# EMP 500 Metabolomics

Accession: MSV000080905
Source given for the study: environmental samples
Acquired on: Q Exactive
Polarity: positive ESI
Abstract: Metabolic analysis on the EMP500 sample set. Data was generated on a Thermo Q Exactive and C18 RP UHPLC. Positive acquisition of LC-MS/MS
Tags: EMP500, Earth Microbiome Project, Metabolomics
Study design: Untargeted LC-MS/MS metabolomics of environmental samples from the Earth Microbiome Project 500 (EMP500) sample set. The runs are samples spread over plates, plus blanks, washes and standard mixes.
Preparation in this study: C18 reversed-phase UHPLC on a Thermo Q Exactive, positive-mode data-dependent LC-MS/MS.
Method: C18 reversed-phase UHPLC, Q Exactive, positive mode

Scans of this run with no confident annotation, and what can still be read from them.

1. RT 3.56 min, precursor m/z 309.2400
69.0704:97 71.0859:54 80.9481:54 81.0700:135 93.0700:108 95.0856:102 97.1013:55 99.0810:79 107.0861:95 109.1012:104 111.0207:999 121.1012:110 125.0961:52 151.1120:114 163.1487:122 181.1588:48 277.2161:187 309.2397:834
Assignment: Low-mass fragments fit 109.1012 C8H13+, 107.0861 C8H11+, 99.0810 C6H11O+, 97.1013 C7H13+, 95.0856 C7H11+, 93.0700 C7H9+, 81.0700 C6H9+, 71.0859 C5H11+, 69.0704 C5H9+.

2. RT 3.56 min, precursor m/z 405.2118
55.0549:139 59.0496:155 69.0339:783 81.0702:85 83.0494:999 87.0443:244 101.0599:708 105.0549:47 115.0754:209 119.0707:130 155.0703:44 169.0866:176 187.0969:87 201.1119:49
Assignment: Ion formula probably C19H33O9+. (p = 0.51).
Peak assignments: 55.0549 = C4H7+; 59.0496 = C3H7O+; 69.0339 = C4H5O+; 81.0702 = C6H9+; 83.0494 = C5H7O+; 87.0443 = C4H7O2+; 101.0599 = C5H9O2+; 105.0549 = C4H9O3+; 115.0754 = C6H11O2+; 119.0707 = C5H11O3+; 155.0703 = C8H11O3+; 169.0866 = C9H13O3+; 187.0969 = C9H15O4+; 201.1119 = C10H17O4+

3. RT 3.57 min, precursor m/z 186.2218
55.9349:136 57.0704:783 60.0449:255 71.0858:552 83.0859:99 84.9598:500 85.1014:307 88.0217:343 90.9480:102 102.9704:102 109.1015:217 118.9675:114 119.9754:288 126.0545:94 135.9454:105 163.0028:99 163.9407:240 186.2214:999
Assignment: Composition C12H28N+; not identified further.

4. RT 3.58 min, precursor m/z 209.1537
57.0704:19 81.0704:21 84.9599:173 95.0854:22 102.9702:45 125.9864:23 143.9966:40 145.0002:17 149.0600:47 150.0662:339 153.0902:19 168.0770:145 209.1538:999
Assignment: Composition C13H21O2+; not identified further. A better scan would help confirm this.

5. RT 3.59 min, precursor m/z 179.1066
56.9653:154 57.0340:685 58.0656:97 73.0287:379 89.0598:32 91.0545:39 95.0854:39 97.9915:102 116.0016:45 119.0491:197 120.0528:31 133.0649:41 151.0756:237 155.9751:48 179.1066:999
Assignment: C11H15O2+; most likely C11H14O2 as [M+H]+. No structure assigned. (p = 0.86).
Chance of each structure for C11H14O2 [M+H]+: 10% 1-(4-ethoxyphenyl)propan-1-one, CCOc1ccc(C(=O)CC)cc1; 90% not listed
Peak assignments: 57.0340 = C3H5O+ (C8H10O lost); 73.0287 = C3H5O2+ (C8H10 lost); 91.0545 = C7H7+ (C4H8O2 lost); 95.0854 = C7H11+ (C4H4O2 lost); 119.0491 = C8H7O+ (C3H8O lost); 133.0649 = C9H9O+ (C2H6O lost); 151.0756 = C9H11O2+ (C2H4 lost); 179.1066 = C11H15O2+ precursor

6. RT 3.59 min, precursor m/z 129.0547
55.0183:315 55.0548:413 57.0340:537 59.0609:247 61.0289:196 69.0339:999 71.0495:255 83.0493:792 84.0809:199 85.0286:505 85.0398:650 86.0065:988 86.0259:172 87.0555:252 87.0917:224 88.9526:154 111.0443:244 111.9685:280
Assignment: Losses from the precursor: H2O to 111.0443, CH2O2 to 83.0493, C2H4O2 to 69.0339, C2H2O3 to 55.0548. Low-mass fragments fit 111.0443 C6H7O2+, 87.0555 C3H7N2O+, 85.0398 C3H5N2O+, 85.0286 C4H5O2+, 83.0493 C5H7O+, 71.0495 C4H7O+, 69.0339 C4H5O+, 61.0289 C2H5O2+, 59.0609 C2H7N2+, 57.0340 C3H5O+, 55.0548 C4H7+, 55.0183 C3H3O+.

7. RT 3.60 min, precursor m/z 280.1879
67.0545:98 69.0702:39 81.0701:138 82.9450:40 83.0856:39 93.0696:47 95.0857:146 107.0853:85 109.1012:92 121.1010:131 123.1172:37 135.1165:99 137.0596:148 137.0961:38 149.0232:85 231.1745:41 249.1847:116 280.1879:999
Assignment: Ion formula probably C14H27NNaO3+. Another ion of the same compound would help confirm this. (p = 0.86).
Peak assignments: 67.0545 = C5H7+; 69.0702 = C5H9+; 81.0701 = C6H9+ (C8H18NNaO3 lost); 83.0856 = C6H11+ (C8H16NNaO3 lost); 93.0696 = C7H9+ (C7H18NNaO3 lost); 95.0857 = C7H11+ (C7H16NNaO3 lost); 107.0853 = C8H11+ (C6H16NNaO3 lost); 109.1012 = C8H13+ (C6H14NNaO3 lost); 121.1010 = C9H13+ (C5H14NNaO3 lost); 123.1172 = C9H15+ (C5H12NNaO3 lost); 135.1165 = C10H15+ (C4H12NNaO3 lost); 137.0596 = C8H9O2+ (C6H18NNaO lost); 137.0961 = C9H13O+ (C5H14NNaO2 lost); 280.1879 = C14H27NNaO3+ precursor

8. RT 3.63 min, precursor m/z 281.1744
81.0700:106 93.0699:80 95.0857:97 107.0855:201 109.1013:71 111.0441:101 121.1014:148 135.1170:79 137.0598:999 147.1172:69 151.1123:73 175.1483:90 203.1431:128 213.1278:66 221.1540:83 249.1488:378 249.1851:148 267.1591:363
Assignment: C16H25O4+; most likely C16H24O4 as [M+H]+. No structure assigned. (p = 0.84).
Peak assignments: 81.0700 = C6H9+; 93.0699 = C7H9+ (C9H16O4 lost); 95.0857 = C7H11+ (C9H14O4 lost); 107.0855 = C8H11+ (C8H14O4 lost); 109.1013 = C8H13+ (C8H12O4 lost); 111.0441 = C6H7O2+ (C10H18O2 lost); 121.1014 = C9H13+ (C7H12O4 lost); 135.1170 = C10H15+ (C6H10O4 lost); 137.0598 = C8H9O2+ (C8H16O2 lost); 147.1172 = C11H15+ (C5H10O4 lost); 151.1123 = C10H15O+ (C6H10O3 lost); 175.1483 = C13H19+ (C3H6O4 lost); 203.1431 = C14H19O+ (C2H6O3 lost); 213.1278 = C15H17O+ (CH8O3 lost); 221.1540 = C14H21O2+ (C2H4O2 lost); 249.1488 = C15H21O3+ (CH4O lost); 267.1591 = C15H23O4+ (CH2 lost)

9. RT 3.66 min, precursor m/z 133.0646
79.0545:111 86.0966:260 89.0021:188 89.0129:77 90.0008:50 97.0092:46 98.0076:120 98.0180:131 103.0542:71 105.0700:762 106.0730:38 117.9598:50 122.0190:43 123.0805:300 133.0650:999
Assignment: Losses from the precursor: CO to 105.0700. Low-mass fragments fit 105.0700 C8H9+, 103.0542 C8H7+, 86.0966 C5H12N+, 79.0545 C6H7+. Commonly read as 86.0966 (leucine or isoleucine immonium), though other structures fit.

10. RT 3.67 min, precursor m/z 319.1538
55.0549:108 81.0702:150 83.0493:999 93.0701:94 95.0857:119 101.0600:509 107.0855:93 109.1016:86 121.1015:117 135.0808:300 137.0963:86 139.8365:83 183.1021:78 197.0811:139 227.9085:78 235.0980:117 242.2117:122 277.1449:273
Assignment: Ion formula probably C18H23O5+. (p = 0.84).
Chance of each structure for C18H22O5 [M+H]+: 24% COc1cc(OC(=O)CC=C(C)CC(=O)C=C(C)C)ccc1O; 14% COC(=O)c1ccc(OCC=C(C)CC(=O)C=C(C)C)c(O)c1; 62% not listed
Peak assignments: 55.0549 = C4H7+; 81.0702 = C6H9+; 83.0493 = C5H7O+; 93.0701 = C7H9+; 95.0857 = C7H11+; 101.0600 = C5H9O2+; 107.0855 = C8H11+; 109.1016 = C8H13+; 121.1015 = C9H13+ (C9H10O5 lost); 135.0808 = C9H11O+ (C9H12O4 lost); 137.0963 = C9H13O+ (C9H10O4 lost); 183.1021 = C10H15O3+ (C8H8O2 lost); 197.0811 = C10H13O4+ (C8H10O lost); 277.1449 = C16H21O4+ (C2H2O lost)

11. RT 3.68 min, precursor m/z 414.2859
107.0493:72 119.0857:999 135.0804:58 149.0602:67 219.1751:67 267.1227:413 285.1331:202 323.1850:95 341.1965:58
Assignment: Tentatively CC(C)(C)c1cc(CCC(=O)OCC(CO)(CO)CO)cc(C(C)(C)C)c1O (C22H36O6, [M+NH4]+). (p = 0.64).
Chance of each structure for C22H36O6 [M+NH4]+: 64% CC(C)(C)c1cc(CCC(=O)OCC(CO)(CO)CO)cc(C(C)(C)C)c1O; 36% not listed
Peak assignments: 107.0493 = C7H7O+; 119.0857 = C9H11+; 135.0804 = C9H11O+; 149.0602 = C9H9O2+; 219.1751 = C15H23O+ (C7H17NO5 lost); 285.1331 = C14H21O6+ (C8H19N lost); 341.1965 = C18H29O6+ (C4H11N lost)

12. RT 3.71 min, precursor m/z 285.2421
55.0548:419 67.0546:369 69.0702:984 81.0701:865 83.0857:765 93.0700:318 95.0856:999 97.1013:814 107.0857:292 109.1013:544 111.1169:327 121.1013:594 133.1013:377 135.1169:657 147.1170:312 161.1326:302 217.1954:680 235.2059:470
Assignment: Composition C17H33O3+; not identified further. (p = 1.00).
Peak assignments: 55.0548 = C4H7+; 67.0546 = C5H7+; 69.0702 = C5H9+; 81.0701 = C6H9+; 83.0857 = C6H11+; 93.0700 = C7H9+ (C10H24O3 lost); 95.0856 = C7H11+ (C10H22O3 lost); 97.1013 = C7H13+ (C10H20O3 lost); 107.0857 = C8H11+ (C9H22O3 lost); 109.1013 = C8H13+ (C9H20O3 lost); 111.1169 = C8H15+ (C9H18O3 lost); 121.1013 = C9H13+ (C8H20O3 lost); 133.1013 = C10H13+ (C7H20O3 lost); 135.1169 = C10H15+ (C7H18O3 lost); 147.1170 = C11H15+ (C6H18O3 lost); 217.1954 = C16H25+ (CH8O3 lost); 235.2059 = C16H27O+ (CH6O2 lost)

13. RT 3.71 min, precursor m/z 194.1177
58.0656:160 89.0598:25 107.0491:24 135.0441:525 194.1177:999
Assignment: C11H16NO2+; most likely C11H16NO2 as [M]+. No structure assigned. (p = 0.88).
Chance of each structure for C11H16NO2 [M]+: 57% (4-carboxyphenyl)methyl-trimethylazanium, C[N+](C)(C)Cc1ccc(C(=O)O)cc1; 6% (3-carboxyphenyl)methyl-trimethylazanium, C[N+](C)(C)Cc1cccc(C(=O)O)c1; 37% not listed
Peak assignments: 58.0656 = C3H8N+ (C8H8O2 lost); 107.0491 = C7H7O+ (C4H9NO lost); 135.0441 = C8H7O2+ (C3H9N lost); 194.1177 = C11H16NO2+ precursor

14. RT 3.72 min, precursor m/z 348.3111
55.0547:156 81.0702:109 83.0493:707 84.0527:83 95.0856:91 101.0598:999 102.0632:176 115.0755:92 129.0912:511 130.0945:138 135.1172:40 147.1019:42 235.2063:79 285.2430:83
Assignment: Ion formula probably C19H42NO4+. (p = 0.57).
Peak assignments: 55.0547 = C4H7+; 81.0702 = C6H9+; 83.0493 = C5H7O+; 95.0856 = C7H11+; 101.0598 = C5H9O2+; 115.0755 = C6H11O2+; 129.0912 = C7H13O2+; 135.1172 = C10H15+; 147.1019 = C7H15O3+; 235.2063 = C16H27O+ (C3H15NO3 lost); 285.2430 = C17H33O3+ (C2H9NO lost)

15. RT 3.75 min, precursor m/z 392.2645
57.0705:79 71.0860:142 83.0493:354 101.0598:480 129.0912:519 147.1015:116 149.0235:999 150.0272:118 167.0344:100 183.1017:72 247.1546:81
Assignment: Ion formula probably C19H38NO7+. (p = 0.51).
Peak assignments: 57.0705 = C4H9+; 71.0860 = C5H11+; 83.0493 = C5H7O+; 101.0598 = C5H9O2+; 129.0912 = C7H13O2+; 147.1015 = C7H15O3+; 149.0235 = C8H5O3+; 167.0344 = C8H7O4+; 183.1017 = C10H15O3+; 247.1546 = C12H23O5+ (C7H15NO2 lost)
